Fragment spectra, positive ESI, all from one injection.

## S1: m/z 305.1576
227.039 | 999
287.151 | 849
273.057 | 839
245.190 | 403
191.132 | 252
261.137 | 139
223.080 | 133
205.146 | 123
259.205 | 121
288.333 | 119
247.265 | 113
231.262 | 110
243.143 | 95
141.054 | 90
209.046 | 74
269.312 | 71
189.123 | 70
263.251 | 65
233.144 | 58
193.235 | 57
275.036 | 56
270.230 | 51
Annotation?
Tentative composition C12H26NaO7+. This ion alone may not settle the call. Much of the strong signal is not assigned to this ion. Eluted at 154 s.

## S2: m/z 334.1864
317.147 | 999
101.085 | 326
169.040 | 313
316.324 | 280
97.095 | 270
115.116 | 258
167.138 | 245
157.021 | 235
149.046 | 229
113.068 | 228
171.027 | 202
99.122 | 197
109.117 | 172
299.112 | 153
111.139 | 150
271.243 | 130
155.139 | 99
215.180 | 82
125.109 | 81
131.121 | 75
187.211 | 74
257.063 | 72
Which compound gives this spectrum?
Tentative composition C15H28NO7+. This scan alone may not settle the call. Much of the strong signal is not assigned to this ion. Eluted at 122 s.

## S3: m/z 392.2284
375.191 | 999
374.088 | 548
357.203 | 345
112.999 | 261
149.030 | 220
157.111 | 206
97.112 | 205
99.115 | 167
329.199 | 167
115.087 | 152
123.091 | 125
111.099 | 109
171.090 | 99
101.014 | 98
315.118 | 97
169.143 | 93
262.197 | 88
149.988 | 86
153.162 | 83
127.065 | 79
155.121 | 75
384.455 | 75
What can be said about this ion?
Tentative composition C18H34NO8+. This scan alone may not settle the call. Much of the strong signal is not assigned to this ion. Eluted at 125 s.

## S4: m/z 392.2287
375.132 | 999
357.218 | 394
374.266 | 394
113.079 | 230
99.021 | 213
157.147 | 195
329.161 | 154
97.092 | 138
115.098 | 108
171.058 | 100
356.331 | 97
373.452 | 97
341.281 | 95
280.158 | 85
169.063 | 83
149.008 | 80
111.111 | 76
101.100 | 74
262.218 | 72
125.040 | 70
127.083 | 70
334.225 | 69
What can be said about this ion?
Tentative composition C18H34NO8+. This ion alone may not settle the call. Much of the strong signal is not assigned to this ion. Eluted at 174 s.

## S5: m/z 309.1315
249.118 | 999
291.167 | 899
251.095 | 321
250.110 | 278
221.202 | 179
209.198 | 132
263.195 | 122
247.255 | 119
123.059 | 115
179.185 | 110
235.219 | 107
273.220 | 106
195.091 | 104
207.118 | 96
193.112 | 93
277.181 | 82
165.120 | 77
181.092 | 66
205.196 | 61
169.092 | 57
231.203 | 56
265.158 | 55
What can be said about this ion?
Ion formula C14H22NaO6+; adduct and structure open. This scan alone may not settle the call. Much of the strong signal is not assigned to this ion. Eluted at 168 s.

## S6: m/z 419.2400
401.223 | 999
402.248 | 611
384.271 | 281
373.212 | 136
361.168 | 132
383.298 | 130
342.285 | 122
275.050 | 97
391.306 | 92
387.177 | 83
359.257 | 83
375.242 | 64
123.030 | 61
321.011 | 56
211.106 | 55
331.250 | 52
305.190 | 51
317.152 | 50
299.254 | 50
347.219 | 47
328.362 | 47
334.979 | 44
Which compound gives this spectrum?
Tentative composition C22H36NaO6+. Much of the strong signal is not assigned to this ion. Eluted at 138 s.

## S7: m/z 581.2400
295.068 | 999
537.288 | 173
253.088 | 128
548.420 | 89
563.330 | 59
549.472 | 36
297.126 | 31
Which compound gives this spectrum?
Tentative composition C33H33N4O6+. Class: Tetrapyrroles and derivatives. This scan alone may not settle the call. Eluted at 143 s.
Peak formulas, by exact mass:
- 295.068: C11H11N4O6+
- 253.088: C19H11N+•

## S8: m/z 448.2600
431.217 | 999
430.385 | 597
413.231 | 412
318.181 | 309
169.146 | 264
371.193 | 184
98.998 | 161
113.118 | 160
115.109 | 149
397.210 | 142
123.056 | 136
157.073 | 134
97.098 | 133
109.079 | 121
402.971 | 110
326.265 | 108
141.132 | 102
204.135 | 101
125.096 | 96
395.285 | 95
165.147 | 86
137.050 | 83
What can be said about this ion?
Small ions: 125.096 C8H13O+, 123.056 C6H7N2O+. Eluted at 184 s.

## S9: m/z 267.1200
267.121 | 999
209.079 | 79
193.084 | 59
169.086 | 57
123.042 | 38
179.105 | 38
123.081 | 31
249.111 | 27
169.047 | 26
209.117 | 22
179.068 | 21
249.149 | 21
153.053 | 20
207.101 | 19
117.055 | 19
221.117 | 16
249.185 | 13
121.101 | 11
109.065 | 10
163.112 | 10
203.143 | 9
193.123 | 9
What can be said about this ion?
Ion C12H20NaO5+, likely [M+Na]+ of C12H20O5; structure open. Eluted at 169 s.
Peak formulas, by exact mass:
- 267.121: precursor
- 249.111: C12H18NaO4+ loss of H2O
- 209.117: C12H17O3+ loss of H3NaO2
- 209.079: C9H14NaO4+ loss of C3H6O
- 193.123: C12H17O2+ loss of H3NaO3
- 193.084: C9H14NaO3+ loss of C3H6O2
- 179.105: C9H16NaO2+ loss of C3H4O3
- 179.068: C8H12NaO3+ loss of C4H8O2
- 169.086: C9H13O3+ loss of C3H7NaO2
- 169.047: C6H10NaO4+ loss of C6H10O
- 163.112: C11H15O+
- 153.053: C6H10NaO3+
- 123.081: C8H11O+
- 123.042: C5H8NaO2+
- 121.101: C9H13+
- 117.055: C5H9O3+
- 109.065: C7H9O+

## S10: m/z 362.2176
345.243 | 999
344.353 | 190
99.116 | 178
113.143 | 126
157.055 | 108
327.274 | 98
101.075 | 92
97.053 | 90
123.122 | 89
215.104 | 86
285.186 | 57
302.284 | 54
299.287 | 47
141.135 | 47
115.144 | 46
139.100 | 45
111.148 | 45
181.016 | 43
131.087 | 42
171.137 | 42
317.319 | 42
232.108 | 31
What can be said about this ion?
Ion formula C17H32NO7+; adduct and structure open. This scan alone may not settle the call. Much of the strong signal is not assigned to this ion. Eluted at 122 s.

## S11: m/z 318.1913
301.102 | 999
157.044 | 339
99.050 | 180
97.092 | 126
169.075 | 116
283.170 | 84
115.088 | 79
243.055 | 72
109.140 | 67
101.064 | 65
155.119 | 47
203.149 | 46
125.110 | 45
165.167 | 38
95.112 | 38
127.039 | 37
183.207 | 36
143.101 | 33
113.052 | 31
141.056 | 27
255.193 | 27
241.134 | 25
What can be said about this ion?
Ion formula C15H28NO6+; adduct and structure open. This scan alone may not settle the call. Much of the strong signal is not assigned to this ion. Eluted at 171 s.

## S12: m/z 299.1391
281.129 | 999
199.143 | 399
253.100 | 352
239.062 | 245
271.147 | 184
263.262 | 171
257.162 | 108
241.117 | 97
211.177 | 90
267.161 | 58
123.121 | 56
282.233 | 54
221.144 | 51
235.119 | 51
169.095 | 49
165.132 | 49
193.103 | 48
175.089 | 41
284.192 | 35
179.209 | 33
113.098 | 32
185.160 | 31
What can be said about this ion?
Ion C17H19N2O3+, likely [M+H]+ of C17H18N2O3; structure open. Eluted at 143 s.

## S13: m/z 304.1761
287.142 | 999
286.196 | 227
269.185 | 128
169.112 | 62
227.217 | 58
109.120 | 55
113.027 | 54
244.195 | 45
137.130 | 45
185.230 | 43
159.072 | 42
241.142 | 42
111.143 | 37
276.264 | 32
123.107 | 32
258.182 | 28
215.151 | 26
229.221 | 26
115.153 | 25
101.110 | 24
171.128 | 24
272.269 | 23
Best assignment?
Tentative composition C14H26NO6+. This scan alone may not settle the call. Much of the strong signal is not assigned to this ion. Eluted at 187 s.

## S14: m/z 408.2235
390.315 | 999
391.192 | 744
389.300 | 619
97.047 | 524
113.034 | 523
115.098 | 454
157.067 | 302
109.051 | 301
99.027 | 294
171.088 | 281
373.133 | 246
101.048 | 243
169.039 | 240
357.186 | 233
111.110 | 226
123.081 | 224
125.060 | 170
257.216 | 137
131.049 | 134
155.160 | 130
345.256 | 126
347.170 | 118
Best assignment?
Small ions: 125.060 C7H9O2+, 123.081 C8H11O+, 115.098 C4H11N4+, 113.034 C4H5N2O2+. Eluted at 180 s.

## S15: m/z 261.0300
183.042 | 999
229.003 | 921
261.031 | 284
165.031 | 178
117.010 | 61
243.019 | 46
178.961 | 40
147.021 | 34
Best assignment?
Likely metal adduct ion. Eluted at 161 s.

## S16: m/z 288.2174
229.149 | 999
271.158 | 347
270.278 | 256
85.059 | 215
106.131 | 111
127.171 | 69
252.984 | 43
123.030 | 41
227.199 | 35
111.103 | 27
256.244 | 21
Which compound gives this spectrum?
Tentative composition C15H30NO4+. Much of the strong signal is not assigned to this ion. Eluted at 176 s.

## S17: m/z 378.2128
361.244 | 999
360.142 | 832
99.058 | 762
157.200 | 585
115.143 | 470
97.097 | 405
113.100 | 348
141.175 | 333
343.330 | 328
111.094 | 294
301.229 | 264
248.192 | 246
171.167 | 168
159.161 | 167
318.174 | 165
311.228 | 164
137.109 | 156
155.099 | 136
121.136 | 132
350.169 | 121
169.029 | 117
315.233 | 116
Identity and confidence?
Tentative composition C17H32NO8+. This scan alone may not settle the call. Much of the strong signal is not assigned to this ion. Eluted at 194 s.

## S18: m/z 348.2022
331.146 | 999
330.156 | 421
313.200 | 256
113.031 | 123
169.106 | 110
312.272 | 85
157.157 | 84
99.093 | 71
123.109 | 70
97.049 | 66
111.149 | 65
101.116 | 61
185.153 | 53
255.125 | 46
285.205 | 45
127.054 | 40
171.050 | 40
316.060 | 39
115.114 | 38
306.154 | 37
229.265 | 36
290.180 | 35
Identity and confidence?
Tentative composition C16H30NO7+. This scan alone may not settle the call. Much of the strong signal is not assigned to this ion. Eluted at 178 s.

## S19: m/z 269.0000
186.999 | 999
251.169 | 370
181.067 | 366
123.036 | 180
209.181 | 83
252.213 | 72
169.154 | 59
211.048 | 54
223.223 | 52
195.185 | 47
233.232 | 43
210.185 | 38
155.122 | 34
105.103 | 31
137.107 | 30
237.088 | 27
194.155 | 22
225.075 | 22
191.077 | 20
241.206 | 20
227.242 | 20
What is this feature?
Tentative composition C10H7Cl2N4O+. This scan alone may not settle the call. Much of the strong signal is not assigned to this ion. Eluted at 163 s.

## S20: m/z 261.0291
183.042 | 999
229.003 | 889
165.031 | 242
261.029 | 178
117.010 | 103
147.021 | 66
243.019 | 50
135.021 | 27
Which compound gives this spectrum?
Likely metal adduct ion. Eluted at 141 s.

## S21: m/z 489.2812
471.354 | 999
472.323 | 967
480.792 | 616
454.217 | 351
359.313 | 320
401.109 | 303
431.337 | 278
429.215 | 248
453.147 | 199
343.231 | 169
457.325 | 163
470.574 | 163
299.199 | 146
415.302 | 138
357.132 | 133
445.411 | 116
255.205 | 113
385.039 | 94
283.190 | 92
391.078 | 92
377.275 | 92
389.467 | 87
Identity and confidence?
Tentative composition C26H42NaO7+. This scan alone may not settle the call. Much of the strong signal is not assigned to this ion. Eluted at 188 s.

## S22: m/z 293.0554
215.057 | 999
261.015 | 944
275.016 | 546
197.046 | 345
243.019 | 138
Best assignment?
Likely inorganic or metal-containing ion. This scan alone may not settle the call. Eluted at 140 s.

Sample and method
Organism: Homo sapiens
Acquired on: LTQ Velos ETD
Run details: material: blood plasma; clinical group: reference population, no known metabolic disease; method: LC-MS/MS lipidomics positive mode
Title: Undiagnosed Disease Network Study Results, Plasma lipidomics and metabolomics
